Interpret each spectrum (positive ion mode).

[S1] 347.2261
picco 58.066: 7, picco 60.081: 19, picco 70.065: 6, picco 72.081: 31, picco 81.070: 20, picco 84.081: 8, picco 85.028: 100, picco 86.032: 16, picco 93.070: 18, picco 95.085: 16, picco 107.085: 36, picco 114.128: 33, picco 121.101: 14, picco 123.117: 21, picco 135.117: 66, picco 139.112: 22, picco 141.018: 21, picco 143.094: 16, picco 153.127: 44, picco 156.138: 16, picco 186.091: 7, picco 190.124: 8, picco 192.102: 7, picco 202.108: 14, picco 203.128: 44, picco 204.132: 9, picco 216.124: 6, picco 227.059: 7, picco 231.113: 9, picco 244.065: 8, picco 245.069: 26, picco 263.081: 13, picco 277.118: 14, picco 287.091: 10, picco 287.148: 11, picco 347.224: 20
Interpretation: Low-mass fragments fit 153.127 C10H17O+, 141.018 C6H5O4+, 139.112 C9H15O+, 135.117 C10H15+, 123.117 C9H15+, 121.101 C9H13+, 114.128 C7H16N+, 107.085 C8H11+, 95.085 C7H11+, 93.070 C7H9+, 85.028 C4H5O2+, 84.081 C5H10N+, 81.070 C6H9+, 72.081 C4H10N+, 70.065 C4H8N+, 60.081 C3H10N+, 58.066 C3H8N+. No confident formula. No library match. Eluted at 3.2 min.

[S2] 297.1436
picco 61.041: 6, picco 84.045: 8, picco 84.082: 22, picco 85.029: 2, picco 88.040: 2, picco 109.102: 2, picco 123.080: 22 "C8H11O+ loss of C6H10N2O4", picco 126.055: 2, picco 126.091: 4 "C7H12NO+ loss of C7H9NO4", picco 128.070: 3, picco 129.065: 2, picco 130.050: 18 "C5H8NO3+ loss of C9H13NO2", picco 130.086: 10 "C6H12NO2+ loss of C8H9NO3", picco 132.011: 3, picco 133.101: 2, picco 147.078: 2, picco 150.091: 24 "C9H12NO+ loss of C5H9NO4", picco 151.075: 16 "C9H11O2+ loss of C5H10N2O3", picco 151.112: 2, picco 168.048: 11, picco 168.102: 6 "C9H14NO2+ loss of C5H7NO3", picco 169.122: 2, picco 192.102: 100 "C11H14NO2+ loss of C3H7NO3", picco 193.105: 5, picco 195.113: 13 "C10H15N2O2+ loss of C4H6O3", picco 209.129: 3, picco 211.064: 2, picco 213.123: 5 "C10H17N2O3+ loss of C4H4O2", picco 215.143: 2, picco 233.115: 2, picco 237.123: 20 "C12H17N2O3+ loss of C2H4O2", picco 243.137: 3, picco 255.134: 41 "C12H19N2O4+ loss of C2H2O", picco 256.138: 2, picco 279.133: 4, picco 297.141: 20 "C14H21N2O5+ precursor"
Interpretation: C14H21N2O5+; most likely C14H20N2O5 as [M+H]+. No structure assigned. Class: Carboxylic acids and derivatives. (p = 0.89). Eluted at 3.2 min.

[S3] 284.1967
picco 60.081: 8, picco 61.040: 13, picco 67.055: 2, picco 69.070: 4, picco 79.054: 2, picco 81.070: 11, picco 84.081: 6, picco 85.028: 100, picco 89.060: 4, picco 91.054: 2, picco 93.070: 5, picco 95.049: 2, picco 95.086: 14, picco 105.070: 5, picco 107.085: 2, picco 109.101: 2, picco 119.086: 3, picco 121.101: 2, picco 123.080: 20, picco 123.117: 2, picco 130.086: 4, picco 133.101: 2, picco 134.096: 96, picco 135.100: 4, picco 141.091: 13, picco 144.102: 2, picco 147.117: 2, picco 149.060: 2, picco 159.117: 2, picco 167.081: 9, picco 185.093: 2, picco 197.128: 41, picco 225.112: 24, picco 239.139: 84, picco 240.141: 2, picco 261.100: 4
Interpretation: Losses from the precursor: C2H7N to 239.139. Low-mass fragments fit 167.081 C8H11N2O2+, 141.091 C8H13O2+, 134.096 C9H12N+, 123.080 C8H11O+, 105.070 C8H9+, 95.086 C7H11+, 85.028 C4H5O2+, 84.081 C5H10N+, 81.070 C6H9+, 60.081 C3H10N+. Candidate ion formulas, none certain: C14H26N3O3+ (score 0.43, explains 92%). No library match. Eluted at 3.1 min.

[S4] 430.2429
picco 57.070: 1, picco 67.054: 1, picco 81.070: 11 "C6H9+", picco 84.081: 9 "C5H10N+ tetrahydropyridinium (piperidine type)", picco 85.028: 2, picco 93.070: 1, picco 95.085: 4, picco 99.044: 5 "C5H7O2+", picco 102.091: 9 "C5H12NO+", picco 109.101: 1, picco 114.066: 4, picco 115.039: 14 "C5H7O3+", picco 119.086: 1, picco 121.101: 1, picco 123.117: 31 "C9H15+", picco 133.101: 2, picco 141.018: 1, picco 159.065: 30 "C7H11O4+", picco 173.132: 2, picco 176.091: 3, picco 177.091: 1, picco 195.101: 3, picco 195.137: 2, picco 216.123: 100 "C10H18NO4+", picco 217.127: 5, picco 219.138: 1, picco 235.169: 1, picco 237.185: 3, picco 242.138: 3, picco 253.141: 3, picco 255.065: 4, picco 255.103: 1, picco 255.158: 2, picco 298.201: 1, picco 430.243: 24 "C21H36NO8+ precursor"
Interpretation: Likely COC(=O)CCC(=O)OCCN1C(C)(C)CC(OC(=O)CCC(=O)OC)CC1(C)C (C21H35NO8, [M+H]+). Class: Carboxylic acids and derivatives. (p = 0.77). Eluted at 3.1 min.
Structure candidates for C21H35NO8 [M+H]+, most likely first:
COC(=O)CCC(=O)OCCN1C(C)(C)CC(OC(=O)CCC(=O)OC)CC1(C)C 0.77
other 0.23

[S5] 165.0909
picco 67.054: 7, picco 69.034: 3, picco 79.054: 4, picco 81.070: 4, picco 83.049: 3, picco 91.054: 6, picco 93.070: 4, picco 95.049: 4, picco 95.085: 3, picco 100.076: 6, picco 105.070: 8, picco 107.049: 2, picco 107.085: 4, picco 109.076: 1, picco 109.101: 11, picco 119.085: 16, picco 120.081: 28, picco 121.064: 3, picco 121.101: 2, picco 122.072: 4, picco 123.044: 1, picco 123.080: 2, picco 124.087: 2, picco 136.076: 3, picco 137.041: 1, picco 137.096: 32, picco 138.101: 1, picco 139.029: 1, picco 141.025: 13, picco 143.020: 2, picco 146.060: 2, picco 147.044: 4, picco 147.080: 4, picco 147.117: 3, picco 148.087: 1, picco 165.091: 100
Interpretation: Losses from the precursor: H2O to 147.080, CO to 137.096, CH2O2 to 119.085, C2H4O2 to 105.070. Low-mass fragments fit 137.096 C9H13O+, 136.076 C8H10NO+, 124.087 C6H10N3+, 120.081 C8H10N+, 119.085 C9H11+, 109.101 C8H13+, 107.085 C8H11+, 107.049 C7H7O+, 105.070 C8H9+, 95.085 C7H11+, 95.049 C6H7O+, 93.070 C7H9+, 91.054 C7H7+, 83.049 C5H7O+, 81.070 C6H9+, 79.054 C6H7+, 69.034 C4H5O+, 67.054 C5H7+. No confident formula. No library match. Eluted at 3.1 min.

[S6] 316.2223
picco 55.055: 6 "C4H7+", picco 67.054: 1, picco 69.034: 1, picco 69.070: 1, picco 81.070: 2, picco 83.060: 9 "C4H7N2+", picco 83.086: 3, picco 84.044: 23 "C4H6NO+", picco 97.101: 13 "C7H13+", picco 101.071: 22 "C4H9N2O+", picco 102.055: 1, picco 107.085: 2, picco 125.096: 28 "C8H13O+ loss of C7H17N3O3", picco 126.099: 1, picco 129.066: 39 "C5H9N2O2+ loss of C10H21NO2", picco 130.050: 100 "C5H8NO3+ loss of C10H22N2O", picco 131.053: 2, picco 142.123: 12 "C8H16NO+ loss of C7H14N2O3", picco 145.060: 1, picco 147.076: 44 "C5H11N2O3+ loss of C10H19NO", picco 148.080: 1, picco 149.060: 2, picco 173.055: 2, picco 208.134: 1, picco 225.160: 2, picco 226.144: 1, picco 253.154: 3, picco 254.138: 10, picco 271.165: 32 "C13H23N2O4+ loss of C2H7N", picco 272.168: 2
Interpretation: C15H30N3O4+; most likely C15H26N2O4 as [M+NH4]+. No structure assigned. Class: Carboxylic acids and derivatives. (p = 0.77). Eluted at 3.2 min.

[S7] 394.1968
picco 70.029: 4, picco 72.081: 1, picco 74.024: 3, picco 86.096: 24 "C5H12N+", picco 87.055: 3, picco 88.039: 2, picco 100.076: 3, picco 114.066: 1, picco 120.081: 100 "C8H10N+", picco 121.085: 3, picco 130.065: 10 "C9H8N+", picco 132.080: 2, picco 132.102: 7 "C6H14NO2+", picco 137.096: 2, picco 165.091: 3, picco 166.086: 4, picco 169.134: 2, picco 172.076: 2, picco 174.091: 2, picco 176.071: 5 "C10H10NO2+", picco 183.138: 2, picco 184.097: 1, picco 189.102: 8 "C11H13N2O+", picco 190.086: 2, picco 201.124: 17 "C9H17N2O3+ loss of C10H11NO3", picco 217.097: 4, picco 218.081: 12 "C12H12NO3+ loss of C7H16N2O3", picco 219.136: 1, picco 229.118: 2, picco 235.108: 99 "C12H15N2O3+ loss of C7H13NO3", picco 236.111: 6, picco 237.149: 1, picco 245.093: 2, picco 262.075: 2, picco 263.102: 13 "C13H15N2O4+ loss of C6H13NO2", picco 279.169: 2
Interpretation: [M+H]+ of C19H27N3O6; a weak lead is Leu-Phe-Asp, CC(C)CC(N)C(=O)NC(Cc1ccccc1)C(=O)NC(CC(=O)O)C(=O)O or something close to it. (p = 0.51). Eluted at 3.1 min.

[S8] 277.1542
picco 61.040: 1, picco 67.055: 1, picco 72.081: 1, picco 81.070: 2, picco 85.028: 1, picco 88.039: 2, picco 91.054: 7 "C7H7+ loss of C8H14N2O3", picco 93.070: 2, picco 95.085: 2, picco 120.081: 2, picco 130.050: 3, picco 131.049: 12 "C9H7O+ loss of C6H14N2O2", picco 135.117: 3, picco 156.081: 14 "C11H10N+ loss of C4H11NO3", picco 158.096: 6 "C11H12N+ loss of C4H9NO3", picco 159.117: 1, picco 172.075: 1, picco 177.128: 1, picco 178.086: 6 "C10H12NO2+ loss of C5H9NO", picco 186.091: 100 "C12H12NO+ loss of C3H9NO2", picco 187.095: 5, picco 189.102: 1, picco 214.086: 2, picco 232.097: 31 "C13H14NO3+ loss of C2H7N", picco 233.100: 2, picco 259.133: 1
Interpretation: Best ion formula, uncertain: C15H21N2O3+. Another ion of the same compound would help confirm this. (p = 0.68). Eluted at 3.2 min.

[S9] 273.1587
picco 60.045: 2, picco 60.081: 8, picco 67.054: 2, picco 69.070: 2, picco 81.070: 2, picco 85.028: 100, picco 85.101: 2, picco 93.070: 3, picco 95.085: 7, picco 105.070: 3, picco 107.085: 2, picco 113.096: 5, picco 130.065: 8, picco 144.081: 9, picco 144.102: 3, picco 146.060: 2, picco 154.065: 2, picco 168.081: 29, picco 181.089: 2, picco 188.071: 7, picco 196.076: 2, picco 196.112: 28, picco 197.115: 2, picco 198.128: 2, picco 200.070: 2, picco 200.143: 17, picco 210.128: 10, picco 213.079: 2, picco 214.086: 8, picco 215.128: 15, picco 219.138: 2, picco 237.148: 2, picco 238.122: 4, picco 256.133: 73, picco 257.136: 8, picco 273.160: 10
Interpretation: Probably not a sample metabolite as such: calcium adduct ion, CaC10H28NO3Na+. (p = 0.50). Eluted at 3.1 min.

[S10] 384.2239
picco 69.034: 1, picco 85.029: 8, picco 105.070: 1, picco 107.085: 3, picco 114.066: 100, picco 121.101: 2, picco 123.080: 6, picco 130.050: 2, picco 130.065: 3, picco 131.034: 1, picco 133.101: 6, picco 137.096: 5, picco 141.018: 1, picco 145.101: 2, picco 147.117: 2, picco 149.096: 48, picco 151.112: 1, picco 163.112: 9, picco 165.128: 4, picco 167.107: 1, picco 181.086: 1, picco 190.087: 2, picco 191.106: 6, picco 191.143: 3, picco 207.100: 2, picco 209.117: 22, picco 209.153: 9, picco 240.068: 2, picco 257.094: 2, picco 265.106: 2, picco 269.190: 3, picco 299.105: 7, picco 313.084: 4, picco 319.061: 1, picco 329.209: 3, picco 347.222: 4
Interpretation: Low-mass fragments fit 163.112 C11H15O+, 149.096 C10H13O+, 133.101 C10H13+, 123.080 C8H11O+, 114.066 C4H8N3O+, 85.029 C4H5O2+. Candidate ion formulas, none certain: C17H30N5O5+ (score 0.20, explains 83%). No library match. Eluted at 3.2 min.

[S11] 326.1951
picco 55.055: 3, picco 60.081: 14 "C3H10N+", picco 67.054: 4 "C5H7+", picco 79.054: 1, picco 81.034: 2, picco 81.070: 3, picco 85.028: 26 "C4H5O2+", picco 93.070: 6 "C7H9+", picco 95.049: 2, picco 95.085: 28 "C7H11+", picco 105.070: 2, picco 107.049: 2, picco 123.080: 100 "C8H11O+", picco 124.084: 4, picco 144.102: 5 "C7H14NO2+ loss of C10H14O3", picco 145.049: 6 "C6H9O4+ loss of C11H19NO", picco 165.091: 4, picco 183.101: 11 "C10H15O3+ loss of C7H13NO2", picco 326.196: 67 "C17H28NO5+ precursor"
Interpretation: Tentatively the lipid CAR 10:3;O (C17H27NO5, [M+H]+). (p = 0.58). Eluted at 3.1 min.

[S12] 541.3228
picco 55.055: 6 "C4H7+", picco 67.055: 1, picco 69.034: 1, picco 69.070: 1, picco 81.070: 2, picco 83.060: 9 "C4H7N2+", picco 83.085: 3, picco 84.044: 25 "C4H6NO+", picco 97.101: 13 "C7H13+", picco 101.071: 20 "C4H9N2O+", picco 102.055: 1, picco 107.085: 1, picco 111.080: 2, picco 125.096: 30 "C8H13O+", picco 129.066: 39 "C5H9N2O2+", picco 130.050: 100 "C5H8NO3+", picco 131.053: 2, picco 139.075: 7 "C8H11O2+", picco 142.123: 12 "C8H16NO+", picco 147.076: 44 "C5H11N2O3+", picco 148.080: 1, picco 157.086: 2, picco 173.056: 3, picco 195.138: 1, picco 221.154: 1, picco 225.160: 2, picco 226.144: 1, picco 253.154: 3, picco 254.138: 13 "C13H20NO4+", picco 271.165: 46 "C13H23N2O4+", picco 272.168: 3, picco 447.346: 2
Interpretation: Best ion formula, uncertain: C26H45N4O8+. Class: Carboxylic acids and derivatives. (p = 0.85). Eluted at 3.2 min.

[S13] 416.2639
picco 58.066: 4 "C3H8N+", picco 60.081: 16 "C3H10N+", picco 61.040: 3, picco 67.055: 4 "C5H7+", picco 71.086: 28 "C5H11+", picco 79.054: 3 "C6H7+", picco 81.034: 6 "C5H5O+", picco 81.070: 6 "C6H9+", picco 85.028: 43 "C4H5O2+", picco 91.054: 2 "C7H7+", picco 93.070: 4 "C7H9+", picco 95.049: 2 "C6H7O+", picco 95.085: 4 "C7H11+", picco 99.080: 36 "C6H11O+", picco 107.049: 2 "C7H7O+", picco 107.085: 2 "C8H11+", picco 109.101: 3 "C8H13+", picco 117.070: 2 "C9H9+", picco 120.081: 3 "C8H10N+", picco 121.084: 2, picco 121.101: 2 "C9H13+", picco 123.117: 3 "C9H15+", picco 133.101: 4 "C10H13+", picco 135.117: 2 "C10H15+", picco 144.102: 7 "C7H14NO2+", picco 149.132: 2 "C11H17+", picco 151.111: 7 "C10H15O+", picco 159.117: 3 "C12H15+", picco 173.133: 2 "C13H17+", picco 177.110: 2, picco 177.127: 7 "C12H17O+", picco 181.086: 5 "C10H13O3+", picco 191.143: 5 "C13H19O+", picco 219.138: 3 "C14H19O2+ loss of C7H19NO5", picco 321.169: 8 "C18H25O5+ loss of C3H13NO2", picco 416.265: 100 "C21H38NO7+ precursor"
Interpretation: Tentatively the lipid CAR 14:2;O3 (C21H37NO7, [M+H]+). (p = 0.57). Eluted at 3.1 min.

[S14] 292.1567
picco 61.040: 4, picco 69.070: 5 "C5H9+", picco 71.049: 100 "C4H7O+", picco 79.055: 5 "C6H7+", picco 81.070: 9 "C6H9+", picco 83.049: 11 "C5H7O+", picco 91.054: 5 "C7H7+", picco 93.070: 8 "C7H9+ loss of C6H17NO4S", picco 95.086: 11 "C7H11+ loss of C6H15NO4S", picco 97.065: 8 "C6H9O+ loss of C7H17NO3S", picco 99.044: 15 "C5H7O2+ loss of C8H19NO2S", picco 107.086: 9 "C8H11+ loss of C5H15NO4S", picco 109.101: 15 "C8H13+ loss of C5H13NO4S", picco 111.080: 4, picco 116.071: 4, picco 120.081: 66, picco 123.053: 4, picco 130.050: 5, picco 133.101: 15 "C10H13+ loss of C3H13NO4S", picco 135.116: 15 "C10H15+ loss of C3H11NO4S", picco 146.060: 4, picco 151.048: 14, picco 151.112: 13 "C10H15O+ loss of C3H11NO3S", picco 152.032: 12, picco 153.127: 63 "C10H17O+ loss of C3H9NO3S", picco 161.097: 4 "C11H13O+ loss of C2H13NO3S", picco 166.086: 20, picco 169.059: 17, picco 171.138: 30 "C10H19O2+ loss of C3H7NO2S", picco 179.107: 10 "C11H15O2+ loss of C2H11NO2S", picco 215.129: 10, picco 246.112: 15, picco 274.149: 9, picco 275.130: 25 "C13H23O4S+ loss of NH3", picco 276.120: 15, picco 292.160: 14 "C13H26NO4S+ precursor"
Interpretation: Best ion formula, uncertain: C13H26NO4S+. This scan alone may not settle the call. (p = 0.78). Eluted at 3.1 min.

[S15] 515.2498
picco 55.055: 6 "C4H7+", picco 69.034: 1, picco 83.060: 10 "C4H7N2+", picco 83.086: 3, picco 84.044: 26 "C4H6NO+", picco 86.096: 1, picco 97.101: 13 "C7H13+", picco 101.071: 24 "C4H9N2O+", picco 107.085: 1, picco 125.096: 31 "C8H13O+", picco 129.066: 39 "C5H9N2O2+", picco 130.050: 100 "C5H8NO3+", picco 131.053: 3, picco 142.123: 11 "C8H16NO+", picco 144.081: 1, picco 147.076: 47 "C5H11N2O3+", picco 170.060: 57 "C11H8NO+", picco 171.063: 3, picco 245.092: 3, picco 253.154: 4 "C13H21N2O3+", picco 254.138: 13 "C13H20NO4+", picco 271.165: 46 "C13H23N2O4+", picco 272.166: 1, picco 447.345: 1
Interpretation: Best ion formula, uncertain: C26H35N4O7+. Class: Carboxylic acids and derivatives. (p = 0.81). Eluted at 3.2 min.

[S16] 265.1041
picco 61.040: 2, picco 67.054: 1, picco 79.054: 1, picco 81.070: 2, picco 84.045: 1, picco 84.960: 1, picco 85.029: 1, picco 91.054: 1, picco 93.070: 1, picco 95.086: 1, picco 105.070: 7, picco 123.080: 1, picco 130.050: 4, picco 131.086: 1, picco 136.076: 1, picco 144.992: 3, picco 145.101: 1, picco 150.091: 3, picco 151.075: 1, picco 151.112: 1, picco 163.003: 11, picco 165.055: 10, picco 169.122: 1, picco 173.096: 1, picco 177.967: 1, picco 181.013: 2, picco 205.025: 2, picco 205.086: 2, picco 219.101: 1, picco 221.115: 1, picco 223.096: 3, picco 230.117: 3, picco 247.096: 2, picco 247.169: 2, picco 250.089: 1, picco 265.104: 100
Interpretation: Best ion formula, uncertain: C12H18NaO5+. This scan alone may not settle the call. Eluted at 3.2 min.

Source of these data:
Source: Homo sapiens
Mass spectrometer: Q Exactive
Run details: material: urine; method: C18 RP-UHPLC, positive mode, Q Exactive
Dataset: IIN - Seed Urine Data
Keywords: Urine, Diabetes, Human
